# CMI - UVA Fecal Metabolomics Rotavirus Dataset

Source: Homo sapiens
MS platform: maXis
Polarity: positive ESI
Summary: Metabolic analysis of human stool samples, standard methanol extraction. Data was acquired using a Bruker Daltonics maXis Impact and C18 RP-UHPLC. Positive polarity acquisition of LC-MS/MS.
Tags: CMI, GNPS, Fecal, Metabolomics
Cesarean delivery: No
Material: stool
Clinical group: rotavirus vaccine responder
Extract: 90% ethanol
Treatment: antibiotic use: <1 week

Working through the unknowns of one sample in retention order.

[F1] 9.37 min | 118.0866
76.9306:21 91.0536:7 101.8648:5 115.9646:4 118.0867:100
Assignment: Composition C5H12NO2+; not identified further.

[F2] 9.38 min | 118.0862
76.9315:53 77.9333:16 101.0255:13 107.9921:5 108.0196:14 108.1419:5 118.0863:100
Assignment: Ion formula probably C5H12NO2+.

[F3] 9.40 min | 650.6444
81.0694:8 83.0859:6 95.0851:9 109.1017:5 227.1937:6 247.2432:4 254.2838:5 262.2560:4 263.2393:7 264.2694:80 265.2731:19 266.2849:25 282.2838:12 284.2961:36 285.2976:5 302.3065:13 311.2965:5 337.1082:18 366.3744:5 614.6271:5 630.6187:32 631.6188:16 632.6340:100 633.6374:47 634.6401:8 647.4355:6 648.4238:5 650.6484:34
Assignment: Ion formula probably C42H84NO3+. A better scan would help confirm this.
Peak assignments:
  650.6484 C42H84NO3+ precursor
  632.6340 C42H82NO2+ loss of H2O
  614.6271 C42H80NO+ loss of 2 H2O
  366.3744 C24H48NO+
  311.2965 C20H39O2+
  302.3065 C18H40NO2+
  284.2961 C18H38NO+
  266.2849 C18H36N+
  264.2694 C18H34N+
  254.2838 C17H36N+
  247.2432 C18H31+
  109.1017 C8H13+
  95.0851 C7H11+
  83.0859 C6H11+
  81.0694 C6H9+

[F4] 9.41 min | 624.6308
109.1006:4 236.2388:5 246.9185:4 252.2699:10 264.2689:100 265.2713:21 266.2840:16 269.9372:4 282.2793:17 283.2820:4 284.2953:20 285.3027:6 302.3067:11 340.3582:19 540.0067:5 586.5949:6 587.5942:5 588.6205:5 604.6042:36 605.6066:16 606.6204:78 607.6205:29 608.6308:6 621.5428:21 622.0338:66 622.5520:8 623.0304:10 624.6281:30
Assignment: C40H82NO3+; most likely C40H81NO3 as [M+H]+. No structure assigned.
Peak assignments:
  624.6281 C40H82NO3+ precursor
  606.6204 C40H80NO2+ loss of H2O
  340.3582 C22H46NO+
  302.3067 C18H40NO2+
  284.2953 C18H38NO+
  282.2793 C18H36NO+
  266.2840 C18H36N+
  264.2689 C18H34N+
  252.2699 C17H34N+
  236.2388 C16H30N+
  109.1006 C8H13+

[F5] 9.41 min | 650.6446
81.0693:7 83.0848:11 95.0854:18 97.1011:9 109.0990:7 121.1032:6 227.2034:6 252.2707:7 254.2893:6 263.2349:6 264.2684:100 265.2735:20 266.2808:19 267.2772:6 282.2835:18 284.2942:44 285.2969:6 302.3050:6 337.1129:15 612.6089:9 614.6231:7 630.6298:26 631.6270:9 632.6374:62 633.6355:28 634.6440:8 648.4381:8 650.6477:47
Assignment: Ion formula probably C42H84NO3+. A better scan would help confirm this.
Peak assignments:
  650.6477 C42H84NO3+ precursor
  632.6374 C42H82NO2+ loss of H2O
  614.6231 C42H80NO+ loss of 2 H2O
  302.3050 C18H40NO2+
  284.2942 C18H38NO+
  264.2684 C18H34N+
  97.1011 C7H13+
  95.0854 C7H11+
  83.0848 C6H11+
  81.0693 C6H9+

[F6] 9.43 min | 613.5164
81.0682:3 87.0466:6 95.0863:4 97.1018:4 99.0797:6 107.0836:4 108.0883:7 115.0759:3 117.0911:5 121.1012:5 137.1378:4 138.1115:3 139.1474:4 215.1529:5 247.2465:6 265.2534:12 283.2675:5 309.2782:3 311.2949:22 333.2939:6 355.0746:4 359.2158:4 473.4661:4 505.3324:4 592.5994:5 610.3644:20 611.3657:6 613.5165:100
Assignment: Small ions: 121.1012 C9H13+, 115.0759 C6H11O2+, 97.1018 C7H13+, 95.0863 C7H11+. Formula: undetermined. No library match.

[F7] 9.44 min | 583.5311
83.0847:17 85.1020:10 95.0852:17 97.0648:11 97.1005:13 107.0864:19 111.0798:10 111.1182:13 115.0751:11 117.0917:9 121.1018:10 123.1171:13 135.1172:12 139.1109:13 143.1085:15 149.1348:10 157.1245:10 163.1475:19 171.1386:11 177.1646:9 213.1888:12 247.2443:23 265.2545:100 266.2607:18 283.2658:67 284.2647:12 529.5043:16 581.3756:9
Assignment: C36H71O5+; most likely C36H70O5 as [M+H]+. No structure assigned.
Peak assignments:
  265.2545 C18H33O+
  177.1646 C13H21+
  171.1386 C10H19O2+
  163.1475 C12H19+
  135.1172 C10H15+
  123.1171 C9H15+
  121.1018 C9H13+
  117.0917 C6H13O2+
  115.0751 C6H11O2+
  111.0798 C7H11O+
  107.0864 C8H11+
  97.1005 C7H13+
  97.0648 C6H9O+
  95.0852 C7H11+
  85.1020 C6H13+
  83.0847 C6H11+
Candidates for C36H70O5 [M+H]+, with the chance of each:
  7% 2-(12-hydroxyoctadecanoyloxy)octadecanoic acid, CCCCCCCCCCCCCCCCC(OC(=O)CCCCCCCCCCC(O)CCCCCC)C(=O)O
  4% 12-(12-hydroxyoctadecanoyloxy)octadecanoic acid, CCCCCCC(O)CCCCCCCCCCC(=O)OC(CCCCCC)CCCCCCCCCCC(=O)O
  89% other

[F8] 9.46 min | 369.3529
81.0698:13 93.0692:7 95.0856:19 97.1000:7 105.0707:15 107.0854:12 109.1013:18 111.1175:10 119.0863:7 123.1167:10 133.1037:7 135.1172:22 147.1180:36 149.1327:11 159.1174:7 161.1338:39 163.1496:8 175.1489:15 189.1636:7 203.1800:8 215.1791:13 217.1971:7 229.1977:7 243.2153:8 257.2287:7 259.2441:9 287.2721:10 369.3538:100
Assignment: Composition C27H45+; not identified further.
Peak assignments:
  369.3538 C27H45+ precursor
  215.1791 C16H23+ loss of C11H22
  203.1800 C15H23+ loss of C12H22
  189.1636 C14H21+ loss of C13H24
  175.1489 C13H19+ loss of C14H26
  159.1174 C12H15+
  149.1327 C11H17+
  147.1180 C11H15+
  135.1172 C10H15+
  123.1167 C9H15+
  119.0863 C9H11+
  111.1175 C8H15+
  109.1013 C8H13+
  107.0854 C8H11+
  105.0707 C8H9+
  95.0856 C7H11+
  93.0692 C7H9+
  81.0698 C6H9+

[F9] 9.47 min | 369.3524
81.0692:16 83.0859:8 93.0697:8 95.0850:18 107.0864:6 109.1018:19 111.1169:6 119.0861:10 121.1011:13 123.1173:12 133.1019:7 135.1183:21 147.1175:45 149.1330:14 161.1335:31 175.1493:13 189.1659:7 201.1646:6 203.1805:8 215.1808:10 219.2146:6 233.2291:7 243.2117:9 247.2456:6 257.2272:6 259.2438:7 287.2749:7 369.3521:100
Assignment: [M+H-H2O]+ of C27H46O; best candidate, uncertain: Cholesterol, CC(C)CCCC(C)C1CCC2C3CC=C4CC(O)CCC4(C)C3CCC12C. Likely class: Steroids and steroid derivatives.
Peak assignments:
  369.3521 C27H45+ precursor
  287.2749 C21H35+ loss of C6H10
  259.2438 C19H31+ loss of C8H14
  257.2272 C19H29+ loss of C8H16
  243.2117 C18H27+ loss of C9H18
  215.1808 C16H23+ loss of C11H22
  203.1805 C15H23+ loss of C12H22
  201.1646 C15H21+ loss of C12H24
  175.1493 C13H19+ loss of C14H26
  161.1335 C12H17+
  149.1330 C11H17+
  147.1175 C11H15+
  133.1019 C10H13+
  123.1173 C9H15+
  121.1011 C9H13+
  119.0861 C9H11+
  111.1169 C8H15+
  109.1018 C8H13+
  107.0864 C8H11+
  95.0850 C7H11+
  93.0697 C7H9+
  83.0859 C6H11+
  81.0692 C6H9+
Candidates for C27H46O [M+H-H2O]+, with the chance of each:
  60% Cholesterol, CC(C)CCCC(C)C1CCC2C3CC=C4CC(O)CCC4(C)C3CCC12C
  40% other

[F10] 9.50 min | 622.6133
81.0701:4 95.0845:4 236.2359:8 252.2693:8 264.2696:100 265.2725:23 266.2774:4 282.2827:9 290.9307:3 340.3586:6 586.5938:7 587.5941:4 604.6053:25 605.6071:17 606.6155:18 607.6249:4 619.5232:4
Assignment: C40H80NO3+; most likely C40H79NO3 as [M+H]+. No structure assigned. Likely class: Sphingolipids. A better scan would help confirm this.
Peak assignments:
  604.6053 C40H78NO2+ loss of H2O
  586.5938 C40H76NO+ loss of 2 H2O
  340.3586 C22H46NO+
  264.2696 C18H34N+
  252.2693 C17H34N+
  81.0701 C6H9+

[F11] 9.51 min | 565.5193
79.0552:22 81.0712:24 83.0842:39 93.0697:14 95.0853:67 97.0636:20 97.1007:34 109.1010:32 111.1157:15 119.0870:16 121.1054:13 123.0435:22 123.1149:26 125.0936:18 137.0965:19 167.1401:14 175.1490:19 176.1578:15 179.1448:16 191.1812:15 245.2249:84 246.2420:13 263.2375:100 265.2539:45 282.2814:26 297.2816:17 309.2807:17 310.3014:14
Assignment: Ion formula probably C36H69O4+.

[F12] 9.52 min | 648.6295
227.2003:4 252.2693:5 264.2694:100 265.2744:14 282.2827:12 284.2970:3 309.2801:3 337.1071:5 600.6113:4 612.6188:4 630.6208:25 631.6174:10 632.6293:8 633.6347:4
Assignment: Tentatively the lipid Cer 42:2;O2 (C42H81NO3, [M+H]+).
Peak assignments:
  630.6208 C42H80NO2+ loss of H2O
  264.2694 C18H34N+
  252.2693 C17H34N+
  227.2003 C14H27O2+

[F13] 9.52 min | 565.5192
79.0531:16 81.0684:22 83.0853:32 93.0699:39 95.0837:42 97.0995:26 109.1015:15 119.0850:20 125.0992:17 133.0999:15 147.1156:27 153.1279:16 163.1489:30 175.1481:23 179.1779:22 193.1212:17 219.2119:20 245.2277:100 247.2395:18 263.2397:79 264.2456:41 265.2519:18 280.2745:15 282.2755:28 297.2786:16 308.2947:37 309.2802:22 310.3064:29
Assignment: Ion formula probably C36H69O4+.

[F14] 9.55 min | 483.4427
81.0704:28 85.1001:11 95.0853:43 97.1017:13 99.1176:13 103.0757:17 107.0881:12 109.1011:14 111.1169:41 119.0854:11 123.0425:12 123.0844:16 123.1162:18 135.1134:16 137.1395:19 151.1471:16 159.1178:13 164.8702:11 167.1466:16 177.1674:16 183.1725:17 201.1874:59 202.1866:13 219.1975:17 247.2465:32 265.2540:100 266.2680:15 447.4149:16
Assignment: Ion formula probably C30H59O4+.

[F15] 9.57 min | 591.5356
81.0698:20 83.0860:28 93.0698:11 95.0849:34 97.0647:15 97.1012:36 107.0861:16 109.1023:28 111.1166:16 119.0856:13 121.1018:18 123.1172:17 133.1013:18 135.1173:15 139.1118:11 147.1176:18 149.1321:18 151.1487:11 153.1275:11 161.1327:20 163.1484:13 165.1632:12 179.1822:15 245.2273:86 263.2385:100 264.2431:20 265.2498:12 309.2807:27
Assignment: Ion formula probably C38H71O4+. Likely class: Fatty Acyls.
Peak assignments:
  309.2807 C20H37O2+
  263.2385 C18H31O+
  245.2273 C18H29+
  165.1632 C12H21+
  163.1484 C12H19+
  161.1327 C12H17+
  153.1275 C10H17O+
  151.1487 C11H19+
  149.1321 C11H17+
  147.1176 C11H15+
  139.1118 C9H15O+
  135.1173 C10H15+
  133.1013 C10H13+
  123.1172 C9H15+
  121.1018 C9H13+
  119.0856 C9H11+
  111.1166 C8H15+
  109.1023 C8H13+
  107.0861 C8H11+
  97.1012 C7H13+
  97.0647 C6H9O+
  95.0849 C7H11+
  93.0698 C7H9+
  83.0860 C6H11+
  81.0698 C6H9+

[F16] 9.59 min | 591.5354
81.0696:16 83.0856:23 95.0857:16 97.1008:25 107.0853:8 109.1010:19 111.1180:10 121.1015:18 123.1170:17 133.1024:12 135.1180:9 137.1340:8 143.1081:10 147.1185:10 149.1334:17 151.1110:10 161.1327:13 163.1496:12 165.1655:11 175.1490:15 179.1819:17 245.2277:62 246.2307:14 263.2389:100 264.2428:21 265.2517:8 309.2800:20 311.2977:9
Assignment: Ion formula probably C38H71O4+.
Peak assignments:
  309.2800 C20H37O2+
  265.2517 C18H33O+
  263.2389 C18H31O+
  245.2277 C18H29+
  175.1490 C13H19+
  161.1327 C12H17+
  149.1334 C11H17+
  135.1180 C10H15+
  133.1024 C10H13+
  123.1170 C9H15+
  121.1015 C9H13+
  111.1180 C8H15+
  109.1010 C8H13+
  107.0853 C8H11+
  97.1008 C7H13+
  95.0857 C7H11+
  83.0856 C6H11+
  81.0696 C6H9+

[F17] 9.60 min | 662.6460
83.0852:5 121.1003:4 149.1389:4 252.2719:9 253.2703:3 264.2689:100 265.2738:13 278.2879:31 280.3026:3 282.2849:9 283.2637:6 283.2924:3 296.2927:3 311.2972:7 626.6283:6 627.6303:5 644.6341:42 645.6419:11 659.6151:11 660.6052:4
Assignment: C43H84NO3+; most likely C43H83NO3 as [M+H]+. No structure assigned. A better scan would help confirm this.
Peak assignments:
  644.6341 C43H82NO2+ loss of H2O
  283.2637 C18H35O2+
  264.2689 C18H34N+
  83.0852 C6H11+

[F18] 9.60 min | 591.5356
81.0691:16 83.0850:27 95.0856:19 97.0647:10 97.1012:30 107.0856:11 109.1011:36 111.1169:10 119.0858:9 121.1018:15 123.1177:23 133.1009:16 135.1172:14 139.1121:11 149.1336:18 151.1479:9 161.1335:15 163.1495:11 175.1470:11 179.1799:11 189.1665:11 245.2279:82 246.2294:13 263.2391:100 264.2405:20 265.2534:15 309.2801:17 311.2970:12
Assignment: Ion formula probably C38H71O4+.
Peak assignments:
  309.2801 C20H37O2+
  265.2534 C18H33O+
  245.2279 C18H29+
  179.1799 C13H23+
  161.1335 C12H17+
  151.1479 C11H19+
  149.1336 C11H17+
  139.1121 C9H15O+
  135.1172 C10H15+
  133.1009 C10H13+
  123.1177 C9H15+
  121.1018 C9H13+
  119.0858 C9H11+
  111.1169 C8H15+
  109.1011 C8H13+
  107.0856 C8H11+
  97.1012 C7H13+
  97.0647 C6H9O+
  95.0856 C7H11+
  83.0850 C6H11+
  81.0691 C6H9+

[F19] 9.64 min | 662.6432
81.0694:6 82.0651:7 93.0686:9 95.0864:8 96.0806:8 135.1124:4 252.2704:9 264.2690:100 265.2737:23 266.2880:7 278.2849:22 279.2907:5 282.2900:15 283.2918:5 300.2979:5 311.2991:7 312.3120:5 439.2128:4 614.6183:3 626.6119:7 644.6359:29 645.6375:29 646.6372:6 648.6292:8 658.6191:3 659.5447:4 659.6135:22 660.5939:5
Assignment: Likely the lipid Cer 43:2;O2 (C43H83NO3, [M+H]+).
Peak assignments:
  648.6292 C42H82NO3+ loss of CH2
  644.6359 C43H82NO2+ loss of H2O
  278.2849 C19H36N+
  264.2690 C18H34N+
  252.2704 C17H34N+
  96.0806 C6H10N+
  95.0864 C7H11+
  82.0651 C5H8N+
  81.0694 C6H9+
